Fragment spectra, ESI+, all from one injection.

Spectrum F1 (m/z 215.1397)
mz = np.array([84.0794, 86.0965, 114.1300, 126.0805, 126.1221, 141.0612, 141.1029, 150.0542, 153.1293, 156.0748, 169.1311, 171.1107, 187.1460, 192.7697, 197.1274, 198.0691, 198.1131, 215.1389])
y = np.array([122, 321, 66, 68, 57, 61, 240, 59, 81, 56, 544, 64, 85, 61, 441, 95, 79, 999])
The ion is C10H19N2O3+. May be an in-source fragment. Elutes at 0.8 min.

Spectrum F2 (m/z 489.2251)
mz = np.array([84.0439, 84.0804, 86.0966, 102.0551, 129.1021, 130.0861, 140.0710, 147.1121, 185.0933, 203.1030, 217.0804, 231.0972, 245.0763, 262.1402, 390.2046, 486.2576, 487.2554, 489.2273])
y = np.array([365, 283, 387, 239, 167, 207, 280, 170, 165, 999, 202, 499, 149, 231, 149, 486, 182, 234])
By mass alone: 147.1121 C6H15N2O2+, 140.0710 C7H10NO2+, 102.0551 C4H8NO2+, 86.0966 C5H12N+, 84.0804 C5H10N+, 84.0439 C4H6NO+. Elutes at 0.8 min.

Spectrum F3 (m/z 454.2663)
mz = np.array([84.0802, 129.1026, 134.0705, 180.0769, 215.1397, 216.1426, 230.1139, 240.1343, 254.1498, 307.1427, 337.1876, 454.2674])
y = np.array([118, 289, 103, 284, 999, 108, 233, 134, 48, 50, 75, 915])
assignment = ["C5H10N+", "C6H13N2O+", "C7H8N3+", "C8H10N3O2+", "C10H19N2O3+", "", "C9H16N3O4+", "C11H18N3O3+", "C12H20N3O3+", "C19H19N2O2+", "C16H25N4O4+", "precursor"]
Likely formula C21H35N5O6 ([M+H]+, ion C21H36N5O6+). A better scan would help confirm this. Confidence 0.71. Elutes at 0.8 min.

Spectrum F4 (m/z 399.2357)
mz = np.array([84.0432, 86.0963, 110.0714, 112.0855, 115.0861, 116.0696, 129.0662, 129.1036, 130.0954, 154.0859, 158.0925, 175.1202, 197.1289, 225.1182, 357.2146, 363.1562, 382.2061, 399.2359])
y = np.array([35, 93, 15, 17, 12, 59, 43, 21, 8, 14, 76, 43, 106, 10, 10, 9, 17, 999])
assignment = ["", "C5H12N+", "C5H8N3+", "", "C5H11N2O+", "", "C5H9N2O2+", "", "", "C8H12NO2+", "C6H12N3O2+", "", "C10H17N2O2+", "C6H17N4O5+", "C16H29N4O5+ (CH2N2 lost)", "", "", "precursor"]
[M+H]+ of C17H30N6O5; probably Pyroglutamylisoleucylarginine, CCC(C)C(NC(=O)C1CCC(=O)N1)C(=O)NC(CCCN=C(N)N)C(=O)O or a near isomer. Confidence 0.82. Elutes at 0.9 min.
Candidates for C17H30N6O5 [M+H]+, with the chance of each: CC(C)CC(NC(=O)C1CCC(=O)N1)C(=O)NC(CCCN=C(N)N)C(=O)O 13%; Pyroglutamylisoleucylarginine, CCC(C)C(NC(=O)C1CCC(=O)N1)C(=O)NC(CCCN=C(N)N)C(=O)O 8%; not listed 79%

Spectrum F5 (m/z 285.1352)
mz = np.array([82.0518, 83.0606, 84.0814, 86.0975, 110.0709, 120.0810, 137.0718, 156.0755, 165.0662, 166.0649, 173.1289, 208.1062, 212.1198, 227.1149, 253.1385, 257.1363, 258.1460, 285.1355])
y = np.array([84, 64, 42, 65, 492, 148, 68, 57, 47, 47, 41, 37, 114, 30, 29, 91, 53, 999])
assignment = ["", "C4H7N2+", "C5H10N+", "C5H12N+", "C5H8N3+", "C8H10N+", "C7H9N2O+", "", "C8H9N2O2+", "C12H8N+", "", "", "", "", "", "", "", "precursor"]
Tentative composition C15H17N4O2+. Confidence 0.60. Elutes at 0.9 min.
Candidates for C15H16N4O2 [M+H]+, with the chance of each: CYCLO(-HIS-PHE), O=C1NC(Cc2cnc[nH]2)C(=O)NC1Cc1ccccc1 38%; not listed 62%

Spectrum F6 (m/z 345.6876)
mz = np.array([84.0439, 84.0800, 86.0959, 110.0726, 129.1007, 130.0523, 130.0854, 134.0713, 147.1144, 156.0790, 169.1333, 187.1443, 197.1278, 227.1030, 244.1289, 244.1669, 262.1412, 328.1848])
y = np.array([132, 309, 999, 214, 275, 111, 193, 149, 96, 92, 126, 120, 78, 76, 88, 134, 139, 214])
By mass alone: 86.0959 C5H12N+, 84.0800 C5H10N+, 84.0439 C4H6NO+. Elutes at 0.9 min.

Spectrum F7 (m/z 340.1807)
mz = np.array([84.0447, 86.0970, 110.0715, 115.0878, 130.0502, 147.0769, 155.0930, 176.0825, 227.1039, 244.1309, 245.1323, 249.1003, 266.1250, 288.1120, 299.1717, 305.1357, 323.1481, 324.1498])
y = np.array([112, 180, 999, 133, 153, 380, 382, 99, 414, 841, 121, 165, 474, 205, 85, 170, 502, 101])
By mass alone: 130.0502 C5H8NO3+, 86.0970 C5H12N+, 84.0447 C4H6NO+. Elutes at 0.9 min.

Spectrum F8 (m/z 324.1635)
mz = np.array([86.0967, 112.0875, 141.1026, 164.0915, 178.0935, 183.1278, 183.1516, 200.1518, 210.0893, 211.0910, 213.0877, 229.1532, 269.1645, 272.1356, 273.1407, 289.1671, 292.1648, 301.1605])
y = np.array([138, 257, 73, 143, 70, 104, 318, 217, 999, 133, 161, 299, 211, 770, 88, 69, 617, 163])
By mass alone: 141.1026 C7H13N2O+, 86.0967 C5H12N+. Elutes at 1.0 min.

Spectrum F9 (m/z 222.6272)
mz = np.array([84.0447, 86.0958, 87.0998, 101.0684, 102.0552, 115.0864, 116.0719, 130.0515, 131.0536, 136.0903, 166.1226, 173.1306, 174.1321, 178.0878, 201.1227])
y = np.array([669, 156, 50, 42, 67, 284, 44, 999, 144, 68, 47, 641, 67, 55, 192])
Not annotated. Elutes at 1.0 min.

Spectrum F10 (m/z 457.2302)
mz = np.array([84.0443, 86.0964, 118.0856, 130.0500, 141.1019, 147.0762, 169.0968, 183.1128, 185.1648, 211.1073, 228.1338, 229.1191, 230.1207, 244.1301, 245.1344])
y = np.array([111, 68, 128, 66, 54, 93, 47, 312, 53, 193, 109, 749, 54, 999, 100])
assignment = ["C4H6NO+", "C5H12N+", "C5H12NO2+", "C5H8NO3+", "C7H13N2O+", "C5H11N2O3+", "C8H13N2O2+", "C9H15N2O2+", "C10H21N2O+", "C10H15N2O3+", "C10H18N3O3+", "C10H17N2O4+", "", "C10H18N3O4+", ""]
[2M+H]+ of C10H16N2O4; a weak lead is Pyroglutamylvaline, CC(C)C(NC(=O)C1CCC(=O)N1)C(=O)O or something close to it. Another ion of the same compound would help confirm this. Confidence 0.51. Elutes at 1.0 min.

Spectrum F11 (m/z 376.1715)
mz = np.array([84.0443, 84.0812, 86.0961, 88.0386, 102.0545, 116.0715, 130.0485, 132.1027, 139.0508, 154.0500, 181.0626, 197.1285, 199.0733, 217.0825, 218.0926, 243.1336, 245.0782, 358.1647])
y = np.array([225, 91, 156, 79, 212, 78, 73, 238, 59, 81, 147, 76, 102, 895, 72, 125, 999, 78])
assignment = ["C4H6NO+", "C5H10N+", "C5H12N+", "C3H6NO2+", "C4H8NO2+", "C5H10NO2+", "", "C6H14NO2+", "C6H7N2O2+", "C7H8NO3+", "C11H7N3+•", "C10H17N2O2+", "C11H9N3O+•", "C8H13N2O5+", "", "C11H19N2O4+", "C9H13N2O6+", ""]
[M+H]+ of C15H25N3O8; a weak lead is Asp-Ile-Glu, CCC(C)C(NC(=O)C(N)CC(=O)O)C(=O)NC(CCC(=O)O)C(=O)O or something close to it. Likely class: Polypeptides. Confidence 0.50. Elutes at 1.0 min.

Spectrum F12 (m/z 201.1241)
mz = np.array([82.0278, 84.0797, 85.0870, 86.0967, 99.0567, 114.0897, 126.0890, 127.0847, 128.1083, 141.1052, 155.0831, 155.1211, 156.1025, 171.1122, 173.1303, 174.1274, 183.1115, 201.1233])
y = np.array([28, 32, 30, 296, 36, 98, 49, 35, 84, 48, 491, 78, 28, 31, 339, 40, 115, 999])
The ion is C9H17N2O3+. A better scan would help confirm this. Elutes at 1.0 min.

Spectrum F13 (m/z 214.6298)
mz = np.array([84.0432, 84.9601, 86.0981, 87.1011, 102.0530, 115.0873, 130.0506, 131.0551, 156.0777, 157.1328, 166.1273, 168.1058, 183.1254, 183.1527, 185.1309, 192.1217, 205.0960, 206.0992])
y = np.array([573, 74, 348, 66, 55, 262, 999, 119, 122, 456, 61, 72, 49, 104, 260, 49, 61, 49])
No confident match or formula. Elutes at 1.0 min.

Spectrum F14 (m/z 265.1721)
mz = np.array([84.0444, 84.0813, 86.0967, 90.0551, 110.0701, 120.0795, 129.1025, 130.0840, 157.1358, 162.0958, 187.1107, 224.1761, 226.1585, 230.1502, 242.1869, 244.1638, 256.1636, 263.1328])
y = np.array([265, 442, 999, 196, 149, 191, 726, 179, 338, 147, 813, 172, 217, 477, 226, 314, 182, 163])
By mass alone: 86.0967 C5H12N+, 84.0813 C5H10N+. Elutes at 1.0 min.

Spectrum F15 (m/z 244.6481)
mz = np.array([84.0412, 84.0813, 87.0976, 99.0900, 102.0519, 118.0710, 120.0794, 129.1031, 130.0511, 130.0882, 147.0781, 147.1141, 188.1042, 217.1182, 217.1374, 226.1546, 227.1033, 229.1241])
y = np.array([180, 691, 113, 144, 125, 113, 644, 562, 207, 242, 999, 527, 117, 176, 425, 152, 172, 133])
No confident match or formula. Elutes at 1.1 min.

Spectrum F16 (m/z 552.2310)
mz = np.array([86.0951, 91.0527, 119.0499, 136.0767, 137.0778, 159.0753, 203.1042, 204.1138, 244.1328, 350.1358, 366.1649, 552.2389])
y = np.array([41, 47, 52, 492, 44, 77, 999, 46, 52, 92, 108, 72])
assignment = ["", "", "C8H7O+", "C8H10NO+", "", "", "C11H13N3O+•", "C11H14N3O+", "C15H18NO2+", "C16H20N3O6+", "C17H24N3O6+", ""]
[M+H]+ of C24H33N5O10; a weak lead is CC(NC(=O)C(N)CC(=O)O)C(=O)NC(Cc1ccc(O)cc1)C(=O)N1CCCC1C(=O)NC(CO)C(=O)O or something close to it. Confidence 0.51. Elutes at 1.1 min.
Candidates for C24H33N5O10 [M+H]+, with the chance of each: CC(NC(=O)C(N)CC(=O)O)C(=O)NC(Cc1ccc(O)cc1)C(=O)N1CCCC1C(=O)NC(CO)C(=O)O 51%; not listed 49%

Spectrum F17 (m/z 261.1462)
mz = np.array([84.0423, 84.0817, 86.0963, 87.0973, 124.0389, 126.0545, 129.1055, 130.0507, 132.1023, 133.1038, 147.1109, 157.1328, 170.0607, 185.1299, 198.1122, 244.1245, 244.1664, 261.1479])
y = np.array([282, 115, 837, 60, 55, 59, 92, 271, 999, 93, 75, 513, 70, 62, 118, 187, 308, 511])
Losses from the precursor: C5H7NO3 to 132.1023. By mass alone: 132.1023 C6H14NO2+, 130.0507 C5H8NO3+, 86.0963 C5H12N+, 84.0817 C5H10N+. Formula candidates: C11H21N2O5+, score 0.10. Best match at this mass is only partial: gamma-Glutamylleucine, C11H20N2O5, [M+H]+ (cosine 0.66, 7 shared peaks). Elutes at 1.1 min.

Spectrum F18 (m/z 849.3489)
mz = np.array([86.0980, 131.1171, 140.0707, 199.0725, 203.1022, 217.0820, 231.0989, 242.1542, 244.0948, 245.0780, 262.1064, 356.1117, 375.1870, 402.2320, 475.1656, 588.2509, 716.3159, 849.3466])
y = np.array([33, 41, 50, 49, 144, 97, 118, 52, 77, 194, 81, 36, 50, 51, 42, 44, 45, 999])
No confident match or formula. Elutes at 1.1 min.

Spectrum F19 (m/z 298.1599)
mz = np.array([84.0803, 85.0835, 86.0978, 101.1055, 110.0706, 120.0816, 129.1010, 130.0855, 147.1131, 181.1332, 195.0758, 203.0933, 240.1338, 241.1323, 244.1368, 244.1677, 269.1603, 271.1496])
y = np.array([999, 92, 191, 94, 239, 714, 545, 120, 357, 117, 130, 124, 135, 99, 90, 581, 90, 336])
Losses from the precursor: HCN to 271.1496. By mass alone: 120.0816 C8H10N+, 84.0803 C5H10N+. Elutes at 1.2 min.

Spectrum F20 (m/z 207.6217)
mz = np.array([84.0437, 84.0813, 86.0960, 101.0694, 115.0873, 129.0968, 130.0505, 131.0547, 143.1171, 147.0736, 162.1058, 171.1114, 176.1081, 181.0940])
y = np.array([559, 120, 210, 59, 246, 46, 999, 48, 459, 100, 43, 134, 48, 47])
No confident match or formula. Elutes at 1.2 min.

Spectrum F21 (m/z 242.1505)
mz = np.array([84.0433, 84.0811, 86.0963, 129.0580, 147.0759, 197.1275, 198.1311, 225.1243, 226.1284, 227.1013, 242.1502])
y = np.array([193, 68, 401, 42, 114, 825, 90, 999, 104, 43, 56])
assignment = ["", "C5H10N+", "C5H12N+", "", "C5H11N2O3+ (C6H9N lost)", "C10H17N2O2+ (CH3NO lost)", "", "C11H17N2O3+ (NH3 lost)", "", "", "precursor"]
[M+H]+ of C11H19N3O3; a weak lead is CC(C)CC1NC(=O)C(CCC(N)=O)NC1=O or something close to it. Likely class: Carboxylic acids and derivatives. Confidence 0.59. Elutes at 1.2 min.
Candidates for C11H19N3O3 [M+H]+, with the chance of each: CC(C)CC1NC(=O)C(CCC(N)=O)NC1=O 59%; 3-(5-butan-2-yl-3,6-dioxopiperazin-2-yl)propanamide, CCC(C)C1NC(=O)C(CCC(N)=O)NC1=O (in silico) 3%; not listed 38%

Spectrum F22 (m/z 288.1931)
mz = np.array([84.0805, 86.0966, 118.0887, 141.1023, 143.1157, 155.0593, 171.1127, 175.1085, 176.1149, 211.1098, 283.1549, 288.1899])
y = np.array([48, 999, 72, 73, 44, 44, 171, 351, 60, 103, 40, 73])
assignment = ["C5H10N+", "C5H12N+", "", "C7H13N2O+", "", "", "C8H15N2O2+", "C7H15N2O3+", "", "", "", "precursor"]
Likely formula C13H25N3O4 ([M+H]+, ion C13H26N3O4+). A better scan would help confirm this. Confidence 0.83. Elutes at 1.2 min.
Candidates for C13H25N3O4 [M+H]+, with the chance of each: Leu-Gly-Val, CC(C)CC(N)C(=O)NCC(=O)NC(C(=O)O)C(C)C 31%; Gly-Leu-Val, CC(C)CC(NC(=O)CN)C(=O)NC(C(=O)O)C(C)C 8%; Gly-Ile-Val, CCC(C)C(NC(=O)CN)C(=O)NC(C(=O)O)C(C)C 5%; Ile-Gly-Val, CCC(C)C(N)C(=O)NCC(=O)NC(C(=O)O)C(C)C 3%; not listed 53%

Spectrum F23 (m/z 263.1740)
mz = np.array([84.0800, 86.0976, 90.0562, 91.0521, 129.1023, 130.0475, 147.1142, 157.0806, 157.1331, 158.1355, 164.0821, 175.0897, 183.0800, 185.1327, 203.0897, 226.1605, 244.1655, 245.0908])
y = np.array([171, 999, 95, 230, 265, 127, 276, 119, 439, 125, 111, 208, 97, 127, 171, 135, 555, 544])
By mass alone: 84.0800 C5H10N+. Elutes at 1.3 min.

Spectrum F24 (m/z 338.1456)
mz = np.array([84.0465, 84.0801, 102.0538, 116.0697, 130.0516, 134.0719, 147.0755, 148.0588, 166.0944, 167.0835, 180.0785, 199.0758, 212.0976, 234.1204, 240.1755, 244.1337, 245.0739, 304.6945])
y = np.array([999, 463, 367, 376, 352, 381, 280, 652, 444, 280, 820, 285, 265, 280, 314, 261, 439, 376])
By mass alone: 147.0755 C5H11N2O3+, 116.0697 C5H10NO2+, 84.0801 C5H10N+. Elutes at 1.3 min.

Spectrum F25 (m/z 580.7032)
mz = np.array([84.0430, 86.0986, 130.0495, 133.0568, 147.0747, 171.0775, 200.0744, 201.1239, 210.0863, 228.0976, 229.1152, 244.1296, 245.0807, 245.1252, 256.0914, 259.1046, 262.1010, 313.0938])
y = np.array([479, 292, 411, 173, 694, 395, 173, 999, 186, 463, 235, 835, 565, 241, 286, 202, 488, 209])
By mass alone: 130.0495 C5H8NO3+. Elutes at 1.3 min.

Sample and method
Source: Escherichia coli
Instrument: maXis 4G
Preparation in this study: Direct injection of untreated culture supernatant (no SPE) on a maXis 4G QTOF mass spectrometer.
Sample metadata: method: direct injection, maXis 4G; extract: untreated, no SPE; material: culture supernatant; setting: American Gut bloom isolates
Title: AMG Bloom Attack untreated supernatant
Repository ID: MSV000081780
